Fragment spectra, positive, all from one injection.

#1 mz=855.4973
pic 360.1927 / 1000
pic 496.3138 / 809
pic 361.1951 / 437
pic 398.2454 / 384
pic 855.5015 / 356 (C43H67N8O10+ precursor)
pic 397.2444 / 348
pic 495.2283 / 222
pic 369.2450 / 220
pic 199.0834 / 193 (C7H11N4O3+)
pic 648.5778 / 184
pic 736.8424 / 177
pic 443.2440 / 165
pic 497.3192 / 157
pic 137.0719 / 155 (C7H9N2O+)
Interpretation: Tentative composition C43H67N8O10+. Confidence 0.59. RT 4.1 min.
Candidates for C43H66N8O10 [M+H]+, with the chance of each: CC(C)C(NC(=O)C(NC(=O)C1CCCN1C(=O)C(N)C(C)O)C(C)C)C(=O)NC(C(=O)N1CCCC1C(=O)N1CCCC1C(=O)NC(Cc1ccccc1)C(=O)O)C(C)C, p=0.13; something else, p=0.87

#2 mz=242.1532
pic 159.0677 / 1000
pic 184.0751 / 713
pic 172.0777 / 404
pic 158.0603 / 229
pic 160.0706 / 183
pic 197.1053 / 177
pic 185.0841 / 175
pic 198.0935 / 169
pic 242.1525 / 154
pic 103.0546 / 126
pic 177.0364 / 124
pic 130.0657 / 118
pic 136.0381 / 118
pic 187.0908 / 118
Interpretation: Small ions: 130.0657 C9H8N+, 103.0546 C8H7+. RT 5.3 min.

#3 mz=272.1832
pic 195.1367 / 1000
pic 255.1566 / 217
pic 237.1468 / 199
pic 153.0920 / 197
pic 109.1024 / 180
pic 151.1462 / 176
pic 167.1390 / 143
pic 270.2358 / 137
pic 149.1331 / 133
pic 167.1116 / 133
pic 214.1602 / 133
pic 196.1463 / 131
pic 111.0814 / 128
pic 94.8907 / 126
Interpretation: Mass differences fit NH3 to 255.1566, H2O + NH3 to 237.1468. RT 5.3 min.

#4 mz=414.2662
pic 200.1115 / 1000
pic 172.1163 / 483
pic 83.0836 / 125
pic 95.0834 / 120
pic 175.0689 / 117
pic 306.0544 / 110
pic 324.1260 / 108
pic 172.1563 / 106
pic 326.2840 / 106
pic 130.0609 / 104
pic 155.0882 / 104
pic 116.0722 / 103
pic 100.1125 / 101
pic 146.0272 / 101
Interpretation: Small ions: 100.1125 C6H14N+. Tentative formulas, best first: C22H40NO4S+, score 0.43. RT 5.4 min.

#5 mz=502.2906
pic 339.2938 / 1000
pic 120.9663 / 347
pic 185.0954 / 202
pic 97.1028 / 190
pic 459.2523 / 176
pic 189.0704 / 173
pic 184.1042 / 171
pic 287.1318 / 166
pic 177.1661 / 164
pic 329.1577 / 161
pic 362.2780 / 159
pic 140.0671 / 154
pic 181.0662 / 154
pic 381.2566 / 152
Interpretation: Tentative composition C23H46NNaO7P+. RT 6.7 min.

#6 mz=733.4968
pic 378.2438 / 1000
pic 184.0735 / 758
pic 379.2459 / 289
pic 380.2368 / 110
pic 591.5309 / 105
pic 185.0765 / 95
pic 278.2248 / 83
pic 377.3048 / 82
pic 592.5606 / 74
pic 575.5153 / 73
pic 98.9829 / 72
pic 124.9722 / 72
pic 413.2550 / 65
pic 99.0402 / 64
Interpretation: Unassigned. RT 8.8 min.

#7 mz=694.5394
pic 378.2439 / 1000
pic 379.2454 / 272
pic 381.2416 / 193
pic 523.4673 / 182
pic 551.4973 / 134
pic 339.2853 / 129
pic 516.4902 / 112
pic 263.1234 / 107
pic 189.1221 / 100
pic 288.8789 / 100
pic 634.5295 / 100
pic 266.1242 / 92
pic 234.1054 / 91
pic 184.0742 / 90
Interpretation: Tentative composition C37H77NO8P+. RT 8.8 min.

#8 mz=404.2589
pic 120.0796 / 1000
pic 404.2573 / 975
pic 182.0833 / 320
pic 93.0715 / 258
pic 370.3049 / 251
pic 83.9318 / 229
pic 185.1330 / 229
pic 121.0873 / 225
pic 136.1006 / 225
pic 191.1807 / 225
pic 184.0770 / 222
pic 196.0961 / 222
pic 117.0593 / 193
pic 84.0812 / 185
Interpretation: Small ions: 84.0812 C5H10N+. RT 8.9 min.

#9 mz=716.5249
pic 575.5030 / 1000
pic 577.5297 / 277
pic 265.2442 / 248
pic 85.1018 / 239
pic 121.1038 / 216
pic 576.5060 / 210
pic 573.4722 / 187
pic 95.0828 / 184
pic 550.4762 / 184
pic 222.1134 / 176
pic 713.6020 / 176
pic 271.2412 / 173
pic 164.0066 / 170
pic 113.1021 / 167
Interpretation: Tentative composition C39H75NO8P+. RT 12.2 min.

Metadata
Species named by the depositors: Homo sapiens
Mass spectrometer: maXis
Study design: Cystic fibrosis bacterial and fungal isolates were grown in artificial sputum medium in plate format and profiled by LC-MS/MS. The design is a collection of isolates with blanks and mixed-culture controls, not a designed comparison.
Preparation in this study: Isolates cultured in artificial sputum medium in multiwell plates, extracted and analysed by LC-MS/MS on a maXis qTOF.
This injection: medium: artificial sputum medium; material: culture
Data set: CF Strains ASM Media
